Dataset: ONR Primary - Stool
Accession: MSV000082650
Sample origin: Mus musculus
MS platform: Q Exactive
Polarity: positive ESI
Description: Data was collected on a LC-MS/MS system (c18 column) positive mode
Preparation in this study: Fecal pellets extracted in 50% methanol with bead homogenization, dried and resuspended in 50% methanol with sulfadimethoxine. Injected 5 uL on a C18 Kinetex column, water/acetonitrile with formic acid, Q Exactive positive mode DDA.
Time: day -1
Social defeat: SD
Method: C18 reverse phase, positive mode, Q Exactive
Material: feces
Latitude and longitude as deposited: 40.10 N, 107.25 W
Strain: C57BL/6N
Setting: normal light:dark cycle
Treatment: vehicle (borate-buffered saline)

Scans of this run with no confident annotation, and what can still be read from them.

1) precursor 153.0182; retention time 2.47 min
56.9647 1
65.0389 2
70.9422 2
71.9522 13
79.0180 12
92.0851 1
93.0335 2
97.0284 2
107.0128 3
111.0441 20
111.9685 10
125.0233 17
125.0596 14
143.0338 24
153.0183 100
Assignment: Fragment formulas: 125.0233 C6H5O3+, 97.0284 C5H5O2+, 79.0180 C5H3O+, 65.0389 C5H5+. The ion is C7H5O4+.

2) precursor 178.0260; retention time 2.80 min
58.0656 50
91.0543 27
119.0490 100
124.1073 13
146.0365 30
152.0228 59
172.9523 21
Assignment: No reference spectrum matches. No confident formula. Small ions: 58.0656 C3H8N+.

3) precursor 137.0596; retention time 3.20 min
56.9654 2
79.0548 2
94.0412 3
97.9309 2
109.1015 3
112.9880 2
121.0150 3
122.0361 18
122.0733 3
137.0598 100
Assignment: C8H9O2+; most likely C8H8O2 as [M+H]+. No structure assigned. (p = 0.89)

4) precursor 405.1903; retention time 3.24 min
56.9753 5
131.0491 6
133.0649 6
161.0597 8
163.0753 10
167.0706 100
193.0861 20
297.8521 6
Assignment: C22H29O7+; most likely C22H28O7 as [M+H]+. No structure assigned. (p = 0.72).
Structure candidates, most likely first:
COc1cc(CCC(=O)CC(O)CCc2cc(OC)c(O)c(OC)c2)ccc1O as [M+H]+: 0.30
COc1cc(CCC2CC(O)CC(c3cc(OC)c(O)c(OC)c3)O2)ccc1O as [M+H]+: 0.09
5,5'-Dimethoxysecoisolariciresinol, COc1cc(CC(CO)C(CO)Cc2cc(OC)c(O)c(OC)c2)cc(OC)c1O as [M+H-H2O]+: 0.04
something else: 0.57

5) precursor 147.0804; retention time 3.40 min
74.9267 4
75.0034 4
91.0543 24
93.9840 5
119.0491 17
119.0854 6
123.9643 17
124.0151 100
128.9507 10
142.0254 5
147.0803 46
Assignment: Assigned ions: 119.0491 C8H7O+, 91.0543 C7H7+. The ion is C10H11O+.

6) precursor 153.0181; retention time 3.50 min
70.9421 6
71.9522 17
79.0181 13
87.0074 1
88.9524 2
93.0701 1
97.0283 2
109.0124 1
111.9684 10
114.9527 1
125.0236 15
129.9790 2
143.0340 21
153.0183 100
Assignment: Fragments: 125.0236 C6H5O3+, 97.0283 C5H5O2+, 87.0074 C3H3O3+, 79.0181 C5H3O+. The ion is C7H5O4+.

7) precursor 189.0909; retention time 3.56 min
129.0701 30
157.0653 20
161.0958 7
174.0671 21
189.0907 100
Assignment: Peaks explained: 157.0653 C11H9O+, 129.0701 C10H9+. C12H13O2+; most likely C12H12O2 as [M+H]+. No structure assigned. Likely class: Naphthalenes. (p = 0.87)

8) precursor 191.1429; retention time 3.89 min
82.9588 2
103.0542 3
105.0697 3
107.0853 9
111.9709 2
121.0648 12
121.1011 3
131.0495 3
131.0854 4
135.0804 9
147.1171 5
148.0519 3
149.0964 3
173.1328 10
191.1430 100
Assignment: Peaks explained: 173.1328 C13H17+, 135.0804 C9H11O+, 121.0648 C8H9O+. C13H19O+; most likely C13H18O as [M+H]+. No structure assigned. Likely class: Organooxygen compounds. (p = 0.80).
Structure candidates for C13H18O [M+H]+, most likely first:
4-[(E)-but-2-enylidene]-3,5,5-trimethylcyclohex-2-en-1-one, CC=CC=C1C(C)=CC(=O)CC1(C)C: 0.23
something else: 0.77

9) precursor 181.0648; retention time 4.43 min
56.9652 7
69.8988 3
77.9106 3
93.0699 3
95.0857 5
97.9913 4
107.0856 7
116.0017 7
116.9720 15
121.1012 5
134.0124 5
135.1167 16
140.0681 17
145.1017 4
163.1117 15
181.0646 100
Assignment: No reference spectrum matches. No confident formula. Small ions: 107.0856 C8H11+.
